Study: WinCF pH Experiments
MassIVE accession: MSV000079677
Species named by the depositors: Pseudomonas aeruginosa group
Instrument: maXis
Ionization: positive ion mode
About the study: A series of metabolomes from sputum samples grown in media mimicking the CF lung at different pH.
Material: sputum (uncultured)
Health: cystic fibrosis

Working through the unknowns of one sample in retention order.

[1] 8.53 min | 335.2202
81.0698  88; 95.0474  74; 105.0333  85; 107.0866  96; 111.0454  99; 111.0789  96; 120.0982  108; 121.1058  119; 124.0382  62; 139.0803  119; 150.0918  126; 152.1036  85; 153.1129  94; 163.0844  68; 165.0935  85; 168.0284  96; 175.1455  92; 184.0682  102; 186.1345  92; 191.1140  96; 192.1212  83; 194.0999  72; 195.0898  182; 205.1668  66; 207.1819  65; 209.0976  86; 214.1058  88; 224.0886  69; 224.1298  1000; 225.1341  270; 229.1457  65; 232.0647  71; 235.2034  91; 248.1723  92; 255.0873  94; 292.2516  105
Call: Small ions: 153.1129 C7H13N4+, 81.0698 C6H9+.

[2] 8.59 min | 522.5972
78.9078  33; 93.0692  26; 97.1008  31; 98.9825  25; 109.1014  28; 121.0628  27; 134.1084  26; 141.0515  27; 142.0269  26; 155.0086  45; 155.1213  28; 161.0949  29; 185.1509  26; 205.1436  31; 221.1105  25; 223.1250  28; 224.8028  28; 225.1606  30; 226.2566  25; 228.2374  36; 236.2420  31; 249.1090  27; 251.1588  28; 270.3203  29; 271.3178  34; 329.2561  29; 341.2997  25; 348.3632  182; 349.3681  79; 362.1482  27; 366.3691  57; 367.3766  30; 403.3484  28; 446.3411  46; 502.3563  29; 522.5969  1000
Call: Ion formula probably C36H76N+.

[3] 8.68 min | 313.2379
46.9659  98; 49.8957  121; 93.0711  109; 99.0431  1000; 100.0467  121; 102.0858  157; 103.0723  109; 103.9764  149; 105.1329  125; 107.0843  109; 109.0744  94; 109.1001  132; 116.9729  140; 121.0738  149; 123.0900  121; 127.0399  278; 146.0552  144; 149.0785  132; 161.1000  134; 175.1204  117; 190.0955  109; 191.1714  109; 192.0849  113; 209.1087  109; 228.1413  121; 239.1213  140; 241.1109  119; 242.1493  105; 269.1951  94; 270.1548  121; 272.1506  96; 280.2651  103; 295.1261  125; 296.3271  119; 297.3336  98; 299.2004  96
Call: Ion formula probably C18H33O4+. Much of the strong signal is not assigned to this ion.

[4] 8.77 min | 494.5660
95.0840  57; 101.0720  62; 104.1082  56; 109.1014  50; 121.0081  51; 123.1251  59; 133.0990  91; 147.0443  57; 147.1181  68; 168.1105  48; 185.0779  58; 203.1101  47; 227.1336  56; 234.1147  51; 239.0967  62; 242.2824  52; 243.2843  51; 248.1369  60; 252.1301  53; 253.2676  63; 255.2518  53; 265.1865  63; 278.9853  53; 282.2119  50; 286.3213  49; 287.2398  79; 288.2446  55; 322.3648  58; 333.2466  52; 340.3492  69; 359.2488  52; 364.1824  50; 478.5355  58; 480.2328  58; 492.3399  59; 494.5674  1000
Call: Ion formula probably C34H72N+.

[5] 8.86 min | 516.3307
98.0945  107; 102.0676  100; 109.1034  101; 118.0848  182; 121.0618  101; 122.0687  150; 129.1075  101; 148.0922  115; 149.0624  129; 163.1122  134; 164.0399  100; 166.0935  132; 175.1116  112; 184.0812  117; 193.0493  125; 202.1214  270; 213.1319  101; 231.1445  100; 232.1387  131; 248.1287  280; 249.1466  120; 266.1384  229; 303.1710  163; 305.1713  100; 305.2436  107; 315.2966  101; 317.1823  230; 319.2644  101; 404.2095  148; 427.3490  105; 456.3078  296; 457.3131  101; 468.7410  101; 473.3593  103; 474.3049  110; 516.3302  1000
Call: Ion formula probably C28H47NNaO6+. A better scan would help confirm this. Estimated probability 0.71.
Assigned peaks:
516.3302 C28H47NNaO6+ precursor
456.3078 C26H43NNaO4+
319.2644 C21H35O2+
305.2436 C18H34NaO2+
305.1713 C16H26NaO4+
266.1384 C14H20NO4+
248.1287 C14H18NO3+
202.1214 C13H16NO+
193.0493 C10H9O4+
175.1116 C12H15O+
163.1122 C11H15O+
121.0618 C6H10NaO+

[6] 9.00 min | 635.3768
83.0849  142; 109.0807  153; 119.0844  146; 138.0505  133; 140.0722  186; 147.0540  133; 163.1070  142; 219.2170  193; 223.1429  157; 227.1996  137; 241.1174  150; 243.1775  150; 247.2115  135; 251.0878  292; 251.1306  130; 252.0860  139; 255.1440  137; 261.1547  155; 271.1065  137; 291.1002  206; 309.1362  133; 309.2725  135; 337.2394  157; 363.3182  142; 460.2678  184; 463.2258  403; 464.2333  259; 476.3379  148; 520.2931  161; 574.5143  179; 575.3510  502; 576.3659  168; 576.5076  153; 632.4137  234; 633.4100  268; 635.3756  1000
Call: Small ions: 163.1070 C6H15N2O3+, 83.0849 C6H11+.

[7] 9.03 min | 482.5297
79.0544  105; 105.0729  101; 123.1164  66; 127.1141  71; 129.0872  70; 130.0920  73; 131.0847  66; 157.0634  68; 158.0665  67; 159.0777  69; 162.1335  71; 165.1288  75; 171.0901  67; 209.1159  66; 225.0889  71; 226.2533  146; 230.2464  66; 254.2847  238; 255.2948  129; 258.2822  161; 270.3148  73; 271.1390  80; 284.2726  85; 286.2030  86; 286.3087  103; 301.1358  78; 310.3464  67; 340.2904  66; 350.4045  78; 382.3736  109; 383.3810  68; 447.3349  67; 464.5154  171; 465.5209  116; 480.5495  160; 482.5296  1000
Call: The ion is C32H68NO+. A better scan would help confirm this.

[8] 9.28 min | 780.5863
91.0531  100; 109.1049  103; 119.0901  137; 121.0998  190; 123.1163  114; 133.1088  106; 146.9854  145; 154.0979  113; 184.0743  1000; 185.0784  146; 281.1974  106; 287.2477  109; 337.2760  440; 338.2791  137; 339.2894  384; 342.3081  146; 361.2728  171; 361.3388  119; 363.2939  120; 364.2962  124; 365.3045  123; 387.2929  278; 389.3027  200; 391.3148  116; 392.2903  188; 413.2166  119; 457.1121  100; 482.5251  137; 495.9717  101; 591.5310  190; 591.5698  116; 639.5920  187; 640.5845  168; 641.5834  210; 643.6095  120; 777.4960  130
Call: Ion formula probably C45H83NO7P+.
Assigned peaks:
641.5834 C43H77O3+
591.5698 C39H75O3+
591.5310 C38H71O4+
392.2903 C20H43NO4P+
389.3027 C25H41O3+
387.2929 C28H37N+•
365.3045 C23H41O3+
364.2962 C19H43NO3P+
363.2939 C26H37N+•
361.2728 C23H37O3+
339.2894 C21H39O3+
337.2760 C24H35N+•
123.1163 C9H15+
91.0531 C7H7+
